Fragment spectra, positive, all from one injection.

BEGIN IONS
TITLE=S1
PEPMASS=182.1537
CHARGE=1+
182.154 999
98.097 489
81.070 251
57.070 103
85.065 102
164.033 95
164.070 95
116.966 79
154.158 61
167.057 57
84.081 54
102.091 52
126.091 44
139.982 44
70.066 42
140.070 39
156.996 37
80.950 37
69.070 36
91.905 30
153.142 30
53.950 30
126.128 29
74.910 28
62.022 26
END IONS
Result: Ion C11H20NO+, likely [M+H]+ of C11H19NO; structure open. (p = 0.80). Eluted at 156 s.
Peaks: 57.070 = C4H9+ (C7H11NO lost) | 69.070 = C5H9+ (C6H11NO lost) | 70.066 = C4H8N+ (C7H12O lost) | 81.070 = C6H9+ (C5H11NO lost) | 84.081 = C5H10N+ (C6H10O lost) | 85.065 = C5H9O+ (C6H11N lost) | 98.097 = C6H12N+ (C5H8O lost) | 102.091 = C5H12NO+ (C6H8 lost) | 126.091 = C7H12NO+ (C4H8 lost) | 126.128 = C8H16N+ (C3H4O lost) | 182.154 = C11H20NO+ precursor

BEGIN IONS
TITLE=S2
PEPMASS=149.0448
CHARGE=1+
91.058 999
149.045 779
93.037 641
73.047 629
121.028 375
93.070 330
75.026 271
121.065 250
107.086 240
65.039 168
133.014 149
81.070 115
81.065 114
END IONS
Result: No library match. No confident formula. Eluted at 168 s.

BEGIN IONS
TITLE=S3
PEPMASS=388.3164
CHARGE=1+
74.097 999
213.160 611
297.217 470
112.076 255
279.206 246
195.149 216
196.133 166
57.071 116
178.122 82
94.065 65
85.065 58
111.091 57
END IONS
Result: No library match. Tentative formulas, best first: C20H42N3O4+ 0.17. Low-mass fragments fit 112.076 C6H10NO+, 111.091 C6H11N2+, 94.065 C6H8N+, 85.065 C5H9O+, 74.097 C4H12N+. Eluted at 165 s.

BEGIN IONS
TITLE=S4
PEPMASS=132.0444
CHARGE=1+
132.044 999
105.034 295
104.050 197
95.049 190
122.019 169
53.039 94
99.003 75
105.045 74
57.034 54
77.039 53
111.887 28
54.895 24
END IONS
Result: Ion C8H6NO+, likely [M+H]+ of C8H5NO; structure open. Eluted at 173 s.

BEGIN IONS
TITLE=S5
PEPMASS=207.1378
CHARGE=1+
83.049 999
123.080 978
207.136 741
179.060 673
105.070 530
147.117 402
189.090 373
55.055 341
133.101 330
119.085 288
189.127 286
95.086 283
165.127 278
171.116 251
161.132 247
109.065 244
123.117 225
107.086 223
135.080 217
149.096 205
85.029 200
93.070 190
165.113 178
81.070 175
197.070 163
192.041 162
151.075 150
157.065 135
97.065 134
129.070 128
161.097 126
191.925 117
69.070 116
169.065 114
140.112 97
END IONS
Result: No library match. No confident formula. Losses from the precursor: H2O to 189.127, 2 H2O to 171.116, C2H2O to 165.127, C2H4O2 to 147.117. Low-mass fragments fit 165.127 C11H17O+, 161.132 C12H17+, 149.096 C10H13O+, 147.117 C11H15+, 135.080 C9H11O+, 133.101 C10H13+, 123.117 C9H15+, 123.080 C8H11O+, 119.085 C9H11+, 109.065 C7H9O+, 107.086 C8H11+, 105.070 C8H9+, 97.065 C6H9O+, 95.086 C7H11+, 93.070 C7H9+, 85.029 C4H5O2+, 83.049 C5H7O+, 81.070 C6H9+, 69.070 C5H9+. Eluted at 169 s.

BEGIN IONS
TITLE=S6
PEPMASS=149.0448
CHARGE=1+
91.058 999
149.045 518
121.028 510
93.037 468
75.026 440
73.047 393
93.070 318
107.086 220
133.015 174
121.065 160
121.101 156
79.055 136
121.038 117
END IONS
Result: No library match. No confident formula. Low-mass fragments fit 79.055 C6H7+. Eluted at 173 s.

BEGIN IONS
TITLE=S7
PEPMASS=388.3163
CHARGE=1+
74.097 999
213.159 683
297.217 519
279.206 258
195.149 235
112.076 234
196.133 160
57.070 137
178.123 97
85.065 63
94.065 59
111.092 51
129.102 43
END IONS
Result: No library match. No confident formula. Low-mass fragments fit 112.076 C6H10NO+, 111.092 C6H11N2+, 94.065 C6H8N+, 85.065 C5H9O+, 74.097 C4H12N+. Eluted at 159 s.

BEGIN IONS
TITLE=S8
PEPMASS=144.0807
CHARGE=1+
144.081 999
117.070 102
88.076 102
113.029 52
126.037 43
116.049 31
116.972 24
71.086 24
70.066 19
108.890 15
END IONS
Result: Ion formula C10H10N+; adduct and structure open. Eluted at 163 s.

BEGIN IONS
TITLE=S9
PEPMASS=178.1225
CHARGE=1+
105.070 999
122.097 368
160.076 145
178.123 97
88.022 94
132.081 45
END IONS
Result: [M+H]+ of C11H15NO, probably N-Phenethylpropionamide, CCC(=O)NCCc1ccccc1. (p = 0.75). Eluted at 163 s.
Candidates for C11H15NO [M+H]+, with the chance of each: N-Phenethylpropionamide, CCC(=O)NCCc1ccccc1: 75% | something else: 25%
Peaks: 105.070 = C8H9+ (*CCc1ccccc1) | 122.097 = C8H12N+ (*NCCc1ccccc1) | 132.081 = C9H10N+ (C2H6O lost) | 178.123 = C11H16NO+ precursor

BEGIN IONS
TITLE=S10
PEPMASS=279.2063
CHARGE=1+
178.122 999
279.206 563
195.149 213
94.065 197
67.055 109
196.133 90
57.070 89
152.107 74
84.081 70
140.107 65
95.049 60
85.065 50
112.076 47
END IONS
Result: Tentative composition C16H27N2O2+. (p = 0.87). Eluted at 153 s.
Peaks: 57.070 = C4H9+ | 67.055 = C5H7+ | 84.081 = C5H10N+ (C11H17NO2 lost) | 85.065 = C5H9O+ (C11H18N2O lost) | 94.065 = C6H8N+ (C10H19NO2 lost) | 95.049 = C6H7O+ (C10H20N2O lost) | 112.076 = C6H10NO+ (C10H17NO lost) | 140.107 = C8H14NO+ (C8H13NO lost) | 152.107 = C9H14NO+ (C7H13NO lost) | 178.122 = C11H16NO+ (C5H11NO lost) | 195.149 = C11H19N2O+ (C5H8O lost) | 196.133 = C11H18NO2+ (C5H9N lost) | 279.206 = C16H27N2O2+ precursor

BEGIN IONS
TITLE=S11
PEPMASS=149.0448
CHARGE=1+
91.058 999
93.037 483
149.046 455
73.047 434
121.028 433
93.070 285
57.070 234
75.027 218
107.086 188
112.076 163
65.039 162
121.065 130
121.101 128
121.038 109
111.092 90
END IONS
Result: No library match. No confident formula. Eluted at 162 s.

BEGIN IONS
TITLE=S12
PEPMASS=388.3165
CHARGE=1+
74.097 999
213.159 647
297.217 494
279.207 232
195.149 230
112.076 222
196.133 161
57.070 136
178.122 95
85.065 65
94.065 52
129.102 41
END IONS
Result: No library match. Tentative formulas, best first: C20H42N3O4+ 0.12. Low-mass fragments fit 112.076 C6H10NO+, 94.065 C6H8N+, 85.065 C5H9O+, 74.097 C4H12N+. Eluted at 171 s.

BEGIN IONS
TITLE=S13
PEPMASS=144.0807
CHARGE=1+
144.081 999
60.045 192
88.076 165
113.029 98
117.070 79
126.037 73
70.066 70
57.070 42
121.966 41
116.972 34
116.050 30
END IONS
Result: Ion formula C10H10N+; adduct and structure open. Eluted at 169 s.

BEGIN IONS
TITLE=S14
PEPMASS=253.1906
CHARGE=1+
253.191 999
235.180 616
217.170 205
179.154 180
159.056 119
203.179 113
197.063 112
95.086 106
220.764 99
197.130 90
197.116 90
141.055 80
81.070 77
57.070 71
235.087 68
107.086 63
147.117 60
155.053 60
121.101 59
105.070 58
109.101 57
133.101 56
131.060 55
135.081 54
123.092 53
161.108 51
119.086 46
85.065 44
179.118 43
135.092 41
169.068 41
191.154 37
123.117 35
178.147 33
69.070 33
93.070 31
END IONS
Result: Tentative composition C14H25N2O2+. (p = 0.58). Eluted at 175 s.
Peaks: 57.070 = C4H9+ (C10H16N2O2 lost) | 69.070 = C5H9+ (C9H16N2O2 lost) | 81.070 = C6H9+ (C8H16N2O2 lost) | 85.065 = C5H9O+ (C9H16N2O lost) | 93.070 = C7H9+ (C7H16N2O2 lost) | 95.086 = C7H11+ (C7H14N2O2 lost) | 105.070 = C8H9+ (C6H16N2O2 lost) | 107.086 = C8H11+ (C6H14N2O2 lost) | 109.101 = C8H13+ (C6H12N2O2 lost) | 119.086 = C9H11+ (C5H14N2O2 lost) | 121.101 = C9H13+ (C5H12N2O2 lost) | 123.092 = C7H11N2+ (C7H14O2 lost) | 123.117 = C9H15+ (C5H10N2O2 lost) | 131.060 = C8H7N2+ (C6H18O2 lost) | 133.101 = C10H13+ (C4H12N2O2 lost) | 135.081 = C9H11O+ (C5H14N2O lost) | 135.092 = C8H11N2+ (C6H14O2 lost) | 147.117 = C11H15+ (C3H10N2O2 lost) | 179.118 = C10H15N2O+ (C4H10O lost) | 179.154 = C11H19N2+ (C3H6O2 lost) | 191.154 = C12H19N2+ (C2H6O2 lost) | 217.170 = C14H21N2+ (2 H2O lost) | 235.180 = C14H23N2O+ (H2O lost) | 253.191 = C14H25N2O2+ precursor

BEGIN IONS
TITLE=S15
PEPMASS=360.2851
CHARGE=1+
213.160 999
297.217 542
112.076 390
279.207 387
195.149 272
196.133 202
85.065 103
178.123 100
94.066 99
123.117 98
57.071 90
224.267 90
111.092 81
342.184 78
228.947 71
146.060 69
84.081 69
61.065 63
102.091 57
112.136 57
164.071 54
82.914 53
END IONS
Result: Tentative composition C18H38N3O4+. (p = 0.81). Eluted at 154 s.
Peaks: 57.071 = C4H9+ | 61.065 = C3H9O+ | 84.081 = C5H10N+ | 85.065 = C5H9O+ | 94.066 = C6H8N+ | 102.091 = C5H12NO+ | 111.092 = C6H11N2+ | 112.076 = C6H10NO+ | 123.117 = C9H15+ | 146.060 = C9H8NO+ | 164.071 = C9H10NO2+ (C9H28N2O2 lost) | 178.123 = C11H16NO+ (C7H22N2O3 lost) | 195.149 = C11H19N2O+ (C7H19NO3 lost) | 196.133 = C11H18NO2+ (C7H20N2O2 lost) | 213.160 = C11H21N2O2+ (C7H17NO2 lost) | 279.207 = C16H27N2O2+ (C2H11NO2 lost) | 297.217 = C16H29N2O3+ (C2H9NO lost)

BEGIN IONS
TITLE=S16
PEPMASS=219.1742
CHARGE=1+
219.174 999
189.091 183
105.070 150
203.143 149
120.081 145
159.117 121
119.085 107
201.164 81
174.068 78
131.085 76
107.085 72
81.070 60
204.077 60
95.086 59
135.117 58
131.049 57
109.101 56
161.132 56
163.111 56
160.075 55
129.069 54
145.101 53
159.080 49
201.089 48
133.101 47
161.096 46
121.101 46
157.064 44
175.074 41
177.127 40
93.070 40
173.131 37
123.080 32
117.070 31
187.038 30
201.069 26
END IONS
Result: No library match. No confident formula. Losses from the precursor: H2O to 201.164, C3H6 to 177.127, C4H8 to 163.111. Low-mass fragments fit 163.111 C11H15O+, 159.117 C12H15+, 145.101 C11H13+, 135.117 C10H15+, 133.101 C10H13+, 131.085 C10H11+, 123.080 C8H11O+, 121.101 C9H13+, 119.085 C9H11+, 117.070 C9H9+, 109.101 C8H13+, 107.085 C8H11+, 105.070 C8H9+, 93.070 C7H9+, 81.070 C6H9+. Eluted at 174 s.

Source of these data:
Sample origin: Streptomyces sp.
MS platform: Q Exactive HF
Title: Tuebingen Natural Product discover Class
